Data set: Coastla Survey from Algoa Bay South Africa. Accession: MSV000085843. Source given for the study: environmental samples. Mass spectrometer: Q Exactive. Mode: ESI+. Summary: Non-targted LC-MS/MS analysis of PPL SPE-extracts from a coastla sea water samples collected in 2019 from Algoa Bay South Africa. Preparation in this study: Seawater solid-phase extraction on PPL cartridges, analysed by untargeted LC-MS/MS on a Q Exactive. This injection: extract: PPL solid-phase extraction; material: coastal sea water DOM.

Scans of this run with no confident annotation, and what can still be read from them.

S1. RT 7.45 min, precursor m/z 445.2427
strong (>30%): 155.070 [C8H11O3+] 173.081 [C8H13O4+]
medium (5-30%): 81.071 [C6H9+] 83.050 [C5H7O+] 95.086 [C7H11+] 101.060 [C5H9O2+] 107.086 [C8H11+] 109.065 [C7H9O+] 109.102 [C8H13+] 111.044 [C6H7O2+] 119.086 [C9H11+] 121.065 [C8H9O+] 121.101 [C9H13+] 129.055 [C6H9O3+] 133.102 [C10H13+] 135.081 145.101 [C11H13+] 147.117 [C11H15+] 149.096 [C10H13O+] 157.101 [C12H13+] 159.117 [C12H15+] 161.096 [C11H13O+] 177.092 [C11H13O2+] 373.185 381.207 409.200 427.170 427.211
Call: Best ion formula, uncertain: C22H37O9+.

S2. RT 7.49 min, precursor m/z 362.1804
strong (>30%): 155.070 [C8H11O3+] 173.081 [C8H13O4+] 345.154 [C16H25O8+]
medium (5-30%): 83.050 [C5H7O+] 111.044 [C6H7O2+] 217.107 [C10H17O5+]
weak (<5%): 129.055 299.163 327.159
Call: Tentatively 1,4,11,14-tetraoxacycloicosane-5,10,15,20-tetrone, O=C1CCCCC(=O)OCCOC(=O)CCCCC(=O)OCCO1 (C16H24O8, [M+NH4]+). Class: Carboxylic acids and derivatives.
Candidates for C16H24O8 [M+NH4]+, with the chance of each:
- 0.54 1,4,11,14-tetraoxacycloicosane-5,10,15,20-tetrone, O=C1CCCCC(=O)OCCOC(=O)CCCCC(=O)OCCO1
- 0.03 1,6,11,16-tetraoxacycloicosane-2,5,12,15-tetrone, O=C1CCC(=O)OCCCCOC(=O)CCC(=O)OCCCCO1
- 0.43 other

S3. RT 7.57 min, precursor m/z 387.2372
strong (>30%): 97.102 [C7H13+] 107.086 [C8H11+] 125.096 [C8H13O+] 189.112 [C9H17O4+]
medium (5-30%): 79.055 [C6H7+] 81.071 [C6H9+] 83.086 [C6H11+] 93.070 [C7H9+] 95.086 [C7H11+] 109.102 [C8H13+] 119.086 [C9H11+] 133.102 [C10H13+] 135.080 143.107 [C8H15O2+] 145.101 [C11H13+] 153.091 [C9H13O2+] 159.117 [C12H15+] 161.096 [C11H13O+] 171.102 [C9H15O3+] 217.122 227.128 [C12H19O4+] 323.165 325.178 327.158 341.175 341.211 369.169 369.208
Call: Best ion formula, uncertain: C20H35O7+.

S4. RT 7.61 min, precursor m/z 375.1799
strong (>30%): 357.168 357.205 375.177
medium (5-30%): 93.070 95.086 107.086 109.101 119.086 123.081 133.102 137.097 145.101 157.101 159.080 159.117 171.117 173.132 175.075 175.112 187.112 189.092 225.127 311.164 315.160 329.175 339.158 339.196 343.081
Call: Losses from the precursor: CH2O2 to 329.175, C2H4O2 to 315.160, CH2O2 + H2O to 311.164. By mass alone: 171.117 C13H15+, 159.117 C12H15+, 159.080 C11H11O+, 157.101 C12H13+, 145.101 C11H13+, 137.097 C9H13O+, 133.102 C10H13+, 123.081 C8H11O+, 119.086 C9H11+, 109.101 C8H13+, 107.086 C8H11+, 95.086 C7H11+, 93.070 C7H9+.

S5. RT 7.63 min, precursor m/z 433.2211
strong (>30%): 93.071 [C7H9+] 95.050 [C6H7O+] 95.086 [C7H11+] 105.070 [C8H9+] 107.086 [C8H11+] 109.065 [C7H9O+] 109.102 [C8H13+] 119.086 [C9H11+] 121.102 [C9H13+] 123.081 [C8H11O+] 133.101 [C10H13+] 135.081 137.097 [C9H13O+] 145.101 [C11H13+] 147.081 [C10H11O+] 147.117 [C11H15+] 149.096 [C10H13O+] 157.102 [C12H13+] 159.117 [C12H15+] 161.096 [C11H13O+] 171.117 [C13H15+] 173.097 [C12H13O+] 175.112 [C12H15O+] 187.112 [C13H15O+] 351.195 [C23H27O3+] 397.202 [C24H29O5+] 398.205 415.207
Call: Composition C24H33O7+; not identified further.

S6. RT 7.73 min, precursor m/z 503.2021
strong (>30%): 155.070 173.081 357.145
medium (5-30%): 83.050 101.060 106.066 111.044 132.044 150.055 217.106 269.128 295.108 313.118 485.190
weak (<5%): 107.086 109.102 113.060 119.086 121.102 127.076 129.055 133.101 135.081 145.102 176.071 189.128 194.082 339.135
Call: Losses from the precursor: C6H10O4 to 357.145. By mass alone: 155.070 C8H11O3+, 150.055 C8H8NO2+, 111.044 C6H7O2+, 106.066 C7H8N+, 101.060 C5H9O2+, 83.050 C5H7O+.

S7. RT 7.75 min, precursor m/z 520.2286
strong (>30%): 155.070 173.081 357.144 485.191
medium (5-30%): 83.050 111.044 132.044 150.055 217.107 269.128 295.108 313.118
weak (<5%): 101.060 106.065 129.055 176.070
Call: Ranked ion formulas (unconfirmed): C25H34N3O9+ (score 0.45, explains 95%). By mass alone: 155.070 C8H11O3+, 150.055 C8H8NO2+, 132.044 C8H6NO+, 111.044 C6H7O2+, 83.050 C5H7O+.

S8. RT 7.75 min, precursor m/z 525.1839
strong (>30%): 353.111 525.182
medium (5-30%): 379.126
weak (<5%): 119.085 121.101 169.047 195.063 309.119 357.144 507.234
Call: Ranked ion formulas (unconfirmed): C25H30N2NaO9+ (score 0.19, explains 92%). Losses from the precursor: C6H10O4 to 379.126.

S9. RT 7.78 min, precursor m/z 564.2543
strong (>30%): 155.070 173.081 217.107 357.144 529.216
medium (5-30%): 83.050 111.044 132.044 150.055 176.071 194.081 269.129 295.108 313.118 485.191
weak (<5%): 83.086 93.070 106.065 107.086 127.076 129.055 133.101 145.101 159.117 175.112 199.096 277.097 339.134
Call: By mass alone: 155.070 C8H11O3+, 111.044 C6H7O2+.

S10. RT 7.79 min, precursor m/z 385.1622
strong (>30%): 385.162 [C20H26NaO6+ (precursor)]
medium (5-30%): 93.070 [C7H9+] 95.086 [C7H11+] 107.086 [C8H11+] 119.086 [C9H11+] 133.101 [C10H13+] 135.081 145.101 [C11H13+] 161.096 [C11H13O+] 321.149 367.152 [C20H24NaO5+] 367.191
weak (<5%): 81.071 [C6H9+] 97.065 [C6H9O+] 105.071 [C8H9+] 109.065 [C7H9O+] 109.102 [C8H13+] 123.081 [C8H11O+] 131.086 [C10H11+] 149.096 [C10H13O+] 151.075 [C9H11O2+] 159.118 [C12H15+] 173.133 [C13H17+] 187.112 [C13H15O+] 339.159 339.196 341.172 [C19H26NaO4+] 367.228
Call: Best ion formula, uncertain: C20H26NaO6+.

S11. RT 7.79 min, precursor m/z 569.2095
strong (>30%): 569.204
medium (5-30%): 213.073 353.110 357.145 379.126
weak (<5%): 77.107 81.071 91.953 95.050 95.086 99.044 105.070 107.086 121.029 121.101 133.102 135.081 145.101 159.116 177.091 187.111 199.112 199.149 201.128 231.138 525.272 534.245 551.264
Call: By mass alone: 145.101 C11H13+, 133.102 C10H13+, 121.101 C9H13+, 107.086 C8H11+, 105.070 C8H9+, 99.044 C5H7O2+, 95.086 C7H11+, 95.050 C6H7O+.

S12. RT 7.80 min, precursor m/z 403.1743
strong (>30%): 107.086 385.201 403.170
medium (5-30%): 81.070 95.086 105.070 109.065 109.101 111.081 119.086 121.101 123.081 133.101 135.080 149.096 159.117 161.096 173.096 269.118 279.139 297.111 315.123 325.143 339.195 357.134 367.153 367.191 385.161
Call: Losses from the precursor: C2H6O to 357.134. By mass alone: 161.096 C11H13O+, 159.117 C12H15+, 149.096 C10H13O+, 133.101 C10H13+, 123.081 C8H11O+, 121.101 C9H13+, 119.086 C9H11+, 111.081 C7H11O+, 109.101 C8H13+, 109.065 C7H9O+, 105.070 C8H9+, 95.086 C7H11+, 81.070 C6H9+.

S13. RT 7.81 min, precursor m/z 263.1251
strong (>30%): 263.126 [C13H20NaO4+ (precursor)]
medium (5-30%): 93.070 [C7H9+] 99.044 [C5H7O2+] 105.070 [C8H9+] 107.086 [C8H11+] 119.086 [C9H11+] 121.101 [C9H13+] 133.101 [C10H13+] 135.080 143.085 [C11H11+] 157.101 [C12H13+] 161.096 [C11H13O+] 171.117 [C13H15+] 175.111 [C12H15O+] 189.128 [C13H17O+] 199.111 203.107 [C13H15O2+] 203.143 217.122 217.157 245.116 245.153
weak (<5%): 95.050 [C6H7O+] 95.086 [C7H11+] 131.086 [C10H11+] 147.081 [C10H11O+] 189.091 [C12H13O2+] 207.102 [C12H15O3+]
Call: Composition C13H20NaO4+; not identified further. This ion alone may not settle the call.

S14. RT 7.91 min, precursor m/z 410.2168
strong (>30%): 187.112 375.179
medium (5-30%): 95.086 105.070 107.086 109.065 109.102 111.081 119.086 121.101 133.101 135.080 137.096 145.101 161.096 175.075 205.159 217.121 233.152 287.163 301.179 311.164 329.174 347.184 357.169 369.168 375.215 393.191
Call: C21H32NO7+; most likely C21H28O7 as [M+NH4]+. No structure assigned.

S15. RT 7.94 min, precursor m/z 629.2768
strong (>30%): 629.277 [C28H46NaO14+ (precursor)]
medium (5-30%): 109.065 [C7H9O+] 155.071 [C8H11O3+] 173.081 [C8H13O4+] 213.073 [C8H14NaO5+] 385.147 [C16H26NaO9+] 411.164 [C18H28NaO9+] 413.177 439.193
weak (<5%): 79.055 [C6H7+] 83.086 [C6H11+] 95.050 [C6H7O+] 102.873 149.096 [C10H13O+] 153.090 173.133 [C13H17+] 197.222 241.104 [C10H18NaO5+] 267.121 [C12H20NaO5+] 287.165 [C18H23O3+] 436.843 556.217
Call: C28H46NaO14+; most likely C28H46O14 as [M+Na]+. No structure assigned. Class: Carboxylic acids and derivatives. This ion alone may not settle the call.

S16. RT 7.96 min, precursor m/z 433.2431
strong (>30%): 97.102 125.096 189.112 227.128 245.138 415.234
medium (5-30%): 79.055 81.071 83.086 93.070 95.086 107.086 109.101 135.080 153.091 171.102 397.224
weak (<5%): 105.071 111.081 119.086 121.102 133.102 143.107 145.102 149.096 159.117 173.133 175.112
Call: Likely magnesium adduct ion: MgC18H39N3O5S+.

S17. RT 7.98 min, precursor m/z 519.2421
strong (>30%): 173.081 [C8H13O4+]
medium (5-30%): 101.060 [C5H9O2+] 111.044 [C6H7O2+] 129.055 [C6H9O3+] 147.065 [C6H11O4+] 155.070 [C8H11O3+] 201.112 [C10H17O4+] 373.186 [C18H29O8+]
weak (<5%): 83.050 [C5H7O+] 183.101
Call: C24H39O12+; most likely C24H38O12 as [M+H]+. No structure assigned. Class: Carboxylic acids and derivatives.

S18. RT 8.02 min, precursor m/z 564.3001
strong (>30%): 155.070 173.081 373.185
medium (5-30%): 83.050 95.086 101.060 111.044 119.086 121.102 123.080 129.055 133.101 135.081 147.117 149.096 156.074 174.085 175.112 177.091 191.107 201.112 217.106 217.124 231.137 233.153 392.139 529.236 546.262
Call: By mass alone: 173.081 C8H13O4+, 155.070 C8H11O3+, 149.096 C10H13O+, 147.117 C11H15+, 129.055 C6H9O3+, 123.080 C8H11O+, 121.102 C9H13+, 119.086 C9H11+, 111.044 C6H7O2+, 101.060 C5H9O2+, 95.086 C7H11+, 83.050 C5H7O+.

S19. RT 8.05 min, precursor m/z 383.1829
strong (>30%): 383.184 [C21H28NaO5+ (precursor)]
medium (5-30%): 95.086 [C7H11+] 105.070 [C8H9+] 107.086 [C8H11+] 121.101 [C9H13+] 133.101 [C10H13+] 135.080 145.101 [C11H13+] 147.117 [C11H15+] 159.117 [C12H15+] 163.112 [C11H15O+] 173.132 [C13H17+] 337.178 [C20H26NaO3+] 348.191 365.138 365.176
weak (<5%): 81.071 [C6H9+] 93.070 [C7H9+] 109.102 [C8H13+] 123.080 [C8H11O+] 131.086 [C10H11+] 143.086 [C11H11+] 149.096 [C10H13O+] 161.097 [C11H13O+] 171.116 215.145 277.125 337.142 [C19H22NaO4+]
Call: Best ion formula, uncertain: C21H28NaO5+.
Candidates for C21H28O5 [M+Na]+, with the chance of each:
- 0.25 Aldosterone, CC12CCC(=O)C=C1CCC1C2C(O)CC2(C=O)C(C(=O)CO)CCC12
- 0.75 other
